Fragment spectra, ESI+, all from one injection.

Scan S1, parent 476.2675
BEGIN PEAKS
- 59.050 109 (C3H7O+)
- 83.050 193 (C5H7O+)
- 85.029 68 (C4H5O2+)
- 111.044 791 (C6H7O2+)
- 113.024 379 (C5H5O3+)
- 118.033 58 (C4H8NOS+)
- 122.027 727 (C3H8NO2S+)
- 123.044 84 (C7H7O2+)
- 129.054 1000 (C6H9O3+)
- 146.026 94 (C5H8NO2S+)
- 164.037 420 (C5H10NO3S+)
- 217.195 62 (C16H25+)
- 277.216 99 (C18H29O2+ (loss of C5H13NO5S))
- 295.226 268 (C18H31O3+ (loss of C5H11NO4S))
END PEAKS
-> Tentative composition C23H42NO7S+. Likely class: Carboxylic acids and derivatives. tR 74.6 min.

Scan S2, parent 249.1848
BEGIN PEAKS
- 57.071 106 (C4H9+ (loss of C12H16O2))
- 137.059 37 (C8H9O2+ (loss of C8H16))
- 193.122 646 (C12H17O2+ (loss of C4H8))
- 249.184 1000 (precursor)
END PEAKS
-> [M+H]+ of C16H24O2, probably 3',5'-Bis(tert-butyl)-4'-hydroxyacetophenone, CC(=O)c1cc(C(C)(C)C)c(O)c(C(C)(C)C)c1. tR 74.6 min.
Candidates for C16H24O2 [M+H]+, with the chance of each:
- 3',5'-Bis(tert-butyl)-4'-hydroxyacetophenone, CC(=O)c1cc(C(C)(C)C)c(O)c(C(C)(C)C)c1: 76%
- 1-(3,5-ditert-butyl-2-hydroxyphenyl)ethanone, CC(=O)c1cc(C(C)(C)C)cc(C(C)(C)C)c1O: 3%
- 7-tert-butyl-2,2,8-trimethyl-3,4-dihydrochromen-6-ol, Cc1c2c(cc(O)c1C(C)(C)C)CCC(C)(C)O2: 3%
- not listed: 18%

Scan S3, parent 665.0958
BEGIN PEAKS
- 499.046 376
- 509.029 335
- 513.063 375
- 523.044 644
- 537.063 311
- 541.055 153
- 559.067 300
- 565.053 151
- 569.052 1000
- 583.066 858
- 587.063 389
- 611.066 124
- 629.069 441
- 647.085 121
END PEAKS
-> Mass differences fit H2O to 647.085. tR 74.6 min.

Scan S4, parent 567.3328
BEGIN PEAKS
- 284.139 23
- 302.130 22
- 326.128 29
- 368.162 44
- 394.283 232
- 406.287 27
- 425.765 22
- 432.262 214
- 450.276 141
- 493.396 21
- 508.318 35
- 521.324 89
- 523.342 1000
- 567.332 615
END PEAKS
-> Mass differences fit CO2 to 523.342. Formula candidates: C35H43N4O3+ 0.10. tR 74.6 min.

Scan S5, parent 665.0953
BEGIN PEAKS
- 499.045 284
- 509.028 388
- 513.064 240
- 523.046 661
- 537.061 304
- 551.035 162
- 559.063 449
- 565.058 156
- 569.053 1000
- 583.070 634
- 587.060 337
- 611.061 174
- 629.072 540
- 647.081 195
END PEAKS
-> Mass differences fit H2O to 647.081, 2 H2O to 629.072, 3 H2O to 611.061. Formula candidates: C23H25N2O21+ 0.11. tR 74.6 min.

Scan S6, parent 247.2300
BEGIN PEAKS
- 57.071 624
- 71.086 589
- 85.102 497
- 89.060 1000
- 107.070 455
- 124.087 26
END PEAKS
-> No confident match or formula. tR 74.6 min.

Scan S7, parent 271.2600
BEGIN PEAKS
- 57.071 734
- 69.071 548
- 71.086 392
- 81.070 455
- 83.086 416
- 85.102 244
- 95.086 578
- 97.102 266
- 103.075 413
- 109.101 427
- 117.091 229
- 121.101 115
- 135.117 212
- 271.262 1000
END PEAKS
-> Fragments with one fitting formula: 71.086 C5H11+, 69.071 C5H9+. tR 74.6 min.

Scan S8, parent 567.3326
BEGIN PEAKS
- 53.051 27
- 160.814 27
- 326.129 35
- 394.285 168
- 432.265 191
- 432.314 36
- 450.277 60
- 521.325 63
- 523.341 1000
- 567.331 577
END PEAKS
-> Mass differences fit CO2 to 523.341. Formula candidates: C35H43N4O3+ 0.10. tR 74.6 min.

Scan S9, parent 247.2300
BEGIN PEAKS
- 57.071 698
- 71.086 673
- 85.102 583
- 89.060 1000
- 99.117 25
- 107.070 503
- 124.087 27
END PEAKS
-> No annotation. tR 74.7 min.

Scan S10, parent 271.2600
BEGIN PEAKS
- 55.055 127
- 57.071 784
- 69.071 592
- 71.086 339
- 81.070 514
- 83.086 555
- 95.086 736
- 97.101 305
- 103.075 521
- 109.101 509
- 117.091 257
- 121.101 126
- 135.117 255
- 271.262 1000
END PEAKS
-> Fragments with one fitting formula: 71.086 C5H11+, 69.071 C5H9+, 57.071 C4H9+. tR 74.7 min.

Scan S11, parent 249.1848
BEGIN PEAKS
- 57.071 102 (C4H9+ (loss of C12H16O2))
- 137.059 43 (C8H9O2+ (loss of C8H16))
- 193.122 661 (C12H17O2+ (loss of C4H8))
- 249.184 1000 (precursor)
END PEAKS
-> [M+H]+ of C16H24O2, probably 3',5'-Bis(tert-butyl)-4'-hydroxyacetophenone, CC(=O)c1cc(C(C)(C)C)c(O)c(C(C)(C)C)c1. tR 74.7 min.
Candidates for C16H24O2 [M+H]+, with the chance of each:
- 3',5'-Bis(tert-butyl)-4'-hydroxyacetophenone, CC(=O)c1cc(C(C)(C)C)c(O)c(C(C)(C)C)c1: 76%
- 1-(3,5-ditert-butyl-2-hydroxyphenyl)ethanone, CC(=O)c1cc(C(C)(C)C)cc(C(C)(C)C)c1O: 3%
- 7-tert-butyl-2,2,8-trimethyl-3,4-dihydrochromen-6-ol, Cc1c2c(cc(O)c1C(C)(C)C)CCC(C)(C)O2: 3%
- not listed: 18%

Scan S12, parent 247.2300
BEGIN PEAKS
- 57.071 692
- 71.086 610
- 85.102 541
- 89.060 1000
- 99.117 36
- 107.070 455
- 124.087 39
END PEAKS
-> Not annotated. tR 74.7 min.

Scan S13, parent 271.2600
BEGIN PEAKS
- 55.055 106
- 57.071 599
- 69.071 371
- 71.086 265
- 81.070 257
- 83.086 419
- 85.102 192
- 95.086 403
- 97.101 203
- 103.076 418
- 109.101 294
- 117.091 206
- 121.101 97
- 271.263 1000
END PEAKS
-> Fragments with one fitting formula: 71.086 C5H11+, 69.071 C5H9+, 55.055 C4H7+. tR 74.7 min.

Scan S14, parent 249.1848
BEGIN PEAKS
- 57.071 109 (C4H9+ (loss of C12H16O2))
- 137.059 45 (C8H9O2+ (loss of C8H16))
- 193.122 637 (C12H17O2+ (loss of C4H8))
- 249.184 1000 (precursor)
END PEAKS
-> [M+H]+ of C16H24O2, probably 3',5'-Bis(tert-butyl)-4'-hydroxyacetophenone, CC(=O)c1cc(C(C)(C)C)c(O)c(C(C)(C)C)c1. tR 74.7 min.
Candidates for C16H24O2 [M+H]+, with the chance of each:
- 3',5'-Bis(tert-butyl)-4'-hydroxyacetophenone, CC(=O)c1cc(C(C)(C)C)c(O)c(C(C)(C)C)c1: 76%
- 1-(3,5-ditert-butyl-2-hydroxyphenyl)ethanone, CC(=O)c1cc(C(C)(C)C)cc(C(C)(C)C)c1O: 3%
- 7-tert-butyl-2,2,8-trimethyl-3,4-dihydrochromen-6-ol, Cc1c2c(cc(O)c1C(C)(C)C)CCC(C)(C)O2: 3%
- not listed: 18%

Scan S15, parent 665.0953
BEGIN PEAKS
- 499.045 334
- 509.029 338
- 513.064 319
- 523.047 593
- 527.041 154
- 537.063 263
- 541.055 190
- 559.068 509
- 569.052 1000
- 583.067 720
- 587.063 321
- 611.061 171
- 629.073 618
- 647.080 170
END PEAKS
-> Mass differences fit 2 H2O to 629.073, 3 H2O to 611.061. tR 74.7 min.

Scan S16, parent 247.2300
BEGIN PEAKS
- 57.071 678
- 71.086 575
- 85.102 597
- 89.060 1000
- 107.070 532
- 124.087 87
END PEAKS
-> No confident match or formula. tR 74.7 min.

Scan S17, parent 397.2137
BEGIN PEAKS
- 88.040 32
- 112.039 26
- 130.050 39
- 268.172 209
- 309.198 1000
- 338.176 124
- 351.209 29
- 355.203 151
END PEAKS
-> Mass differences fit C2H2O to 355.203, C5H7NO3 to 268.172. Formula candidates: C20H33N2O4S+ 0.22. tR 74.7 min.

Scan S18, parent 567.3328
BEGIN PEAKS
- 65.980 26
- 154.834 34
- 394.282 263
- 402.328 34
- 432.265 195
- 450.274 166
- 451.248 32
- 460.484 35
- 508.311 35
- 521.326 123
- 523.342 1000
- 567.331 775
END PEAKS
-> Mass differences fit CO2 to 523.342, CH2O2 to 521.326. Formula candidates: C35H43N4O3+ 0.11. tR 74.7 min.

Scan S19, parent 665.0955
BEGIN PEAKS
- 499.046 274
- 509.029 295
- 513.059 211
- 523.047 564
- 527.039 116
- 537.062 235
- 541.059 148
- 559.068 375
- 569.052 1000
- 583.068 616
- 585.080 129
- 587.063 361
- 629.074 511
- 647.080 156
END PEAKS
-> Mass differences fit 2 H2O to 629.074. tR 74.7 min.

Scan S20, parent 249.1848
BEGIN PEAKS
- 57.071 103 (C4H9+ (loss of C12H16O2))
- 137.059 46 (C8H9O2+ (loss of C8H16))
- 193.122 631 (C12H17O2+ (loss of C4H8))
- 249.184 1000 (precursor)
END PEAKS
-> [M+H]+ of C16H24O2, probably 3',5'-Bis(tert-butyl)-4'-hydroxyacetophenone, CC(=O)c1cc(C(C)(C)C)c(O)c(C(C)(C)C)c1. tR 74.7 min.
Candidates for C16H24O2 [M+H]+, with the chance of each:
- 3',5'-Bis(tert-butyl)-4'-hydroxyacetophenone, CC(=O)c1cc(C(C)(C)C)c(O)c(C(C)(C)C)c1: 76%
- 1-(3,5-ditert-butyl-2-hydroxyphenyl)ethanone, CC(=O)c1cc(C(C)(C)C)cc(C(C)(C)C)c1O: 3%
- 7-tert-butyl-2,2,8-trimethyl-3,4-dihydrochromen-6-ol, Cc1c2c(cc(O)c1C(C)(C)C)CCC(C)(C)O2: 3%
- not listed: 18%

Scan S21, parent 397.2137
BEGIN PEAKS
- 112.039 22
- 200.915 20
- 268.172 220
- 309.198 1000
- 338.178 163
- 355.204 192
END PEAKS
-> Mass differences fit C2H2O to 355.204. Formula candidates: C20H33N2O4S+ 0.10. tR 74.7 min.

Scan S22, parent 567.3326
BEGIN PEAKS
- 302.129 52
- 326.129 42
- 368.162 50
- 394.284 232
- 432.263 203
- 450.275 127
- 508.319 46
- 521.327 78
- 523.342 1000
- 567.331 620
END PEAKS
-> Mass differences fit CO2 to 523.342. Formula candidates: C35H43N4O3+ 0.11. tR 74.8 min.

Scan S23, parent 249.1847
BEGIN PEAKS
- 57.071 117 (C4H9+ (loss of C12H16O2))
- 137.059 40 (C8H9O2+ (loss of C8H16))
- 193.122 701 (C12H17O2+ (loss of C4H8))
- 249.184 1000 (precursor)
END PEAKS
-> [M+H]+ of C16H24O2, probably 3',5'-Bis(tert-butyl)-4'-hydroxyacetophenone, CC(=O)c1cc(C(C)(C)C)c(O)c(C(C)(C)C)c1. tR 74.8 min.
Candidates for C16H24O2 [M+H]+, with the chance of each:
- 3',5'-Bis(tert-butyl)-4'-hydroxyacetophenone, CC(=O)c1cc(C(C)(C)C)c(O)c(C(C)(C)C)c1: 76%
- 1-(3,5-ditert-butyl-2-hydroxyphenyl)ethanone, CC(=O)c1cc(C(C)(C)C)cc(C(C)(C)C)c1O: 3%
- 7-tert-butyl-2,2,8-trimethyl-3,4-dihydrochromen-6-ol, Cc1c2c(cc(O)c1C(C)(C)C)CCC(C)(C)O2: 3%
- not listed: 18%

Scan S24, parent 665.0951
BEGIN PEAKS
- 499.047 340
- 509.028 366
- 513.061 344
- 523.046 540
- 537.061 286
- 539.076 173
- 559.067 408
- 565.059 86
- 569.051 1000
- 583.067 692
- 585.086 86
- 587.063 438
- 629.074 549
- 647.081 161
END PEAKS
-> Mass differences fit H2O to 647.081, 2 H2O to 629.074. Formula candidates: C23H25N2O21+ 0.14. tR 74.8 min.

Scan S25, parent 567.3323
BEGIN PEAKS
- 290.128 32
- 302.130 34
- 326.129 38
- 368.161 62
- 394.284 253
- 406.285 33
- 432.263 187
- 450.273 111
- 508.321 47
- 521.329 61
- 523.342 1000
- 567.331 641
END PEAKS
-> Mass differences fit CO2 to 523.342. Formula candidates: C35H43N4O3+ 0.08. tR 74.8 min.

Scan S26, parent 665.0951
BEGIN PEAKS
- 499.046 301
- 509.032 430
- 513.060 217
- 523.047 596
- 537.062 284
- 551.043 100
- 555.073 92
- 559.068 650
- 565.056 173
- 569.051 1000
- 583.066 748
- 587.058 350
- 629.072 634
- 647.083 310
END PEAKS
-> Mass differences fit H2O to 647.083, 2 H2O to 629.072. Formula candidates: C35H21O14+ 0.38. tR 74.8 min.

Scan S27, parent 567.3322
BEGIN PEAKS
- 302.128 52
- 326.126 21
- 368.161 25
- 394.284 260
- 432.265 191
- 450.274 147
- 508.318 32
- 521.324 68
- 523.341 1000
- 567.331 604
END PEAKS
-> Mass differences fit CO2 to 523.341. Formula candidates: C35H43N4O3+ 0.16. tR 74.8 min.

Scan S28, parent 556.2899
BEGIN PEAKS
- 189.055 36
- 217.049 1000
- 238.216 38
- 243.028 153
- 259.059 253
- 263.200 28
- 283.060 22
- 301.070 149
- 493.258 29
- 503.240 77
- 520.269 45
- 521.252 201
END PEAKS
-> Mass differences fit H2O + NH3 to 521.252. Formula candidates: C31H42NO8+ 0.60. Under C31H42NO8+: fragments: 521.252 C31H37O7+, 520.269 C31H38NO6+, 503.240 C31H35O6+, 301.070 C16H13O6+, 259.059 C14H11O5+, 243.028 C13H7O5+, 217.049 C12H9O4+. tR 74.8 min.

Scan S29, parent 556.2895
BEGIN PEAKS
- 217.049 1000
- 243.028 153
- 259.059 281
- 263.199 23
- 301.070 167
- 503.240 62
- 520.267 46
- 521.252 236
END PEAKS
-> Mass differences fit H2O + NH3 to 521.252. Formula candidates: C31H42NO8+ 0.43; C24H47NO11P+ 0.21. tR 74.8 min.

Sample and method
Species: Streptomyces coelicolor
MS platform: Diones UltiMate 3000
Preparation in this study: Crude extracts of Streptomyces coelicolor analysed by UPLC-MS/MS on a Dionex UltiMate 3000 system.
Study: Streptomyces data August 2019
MassIVE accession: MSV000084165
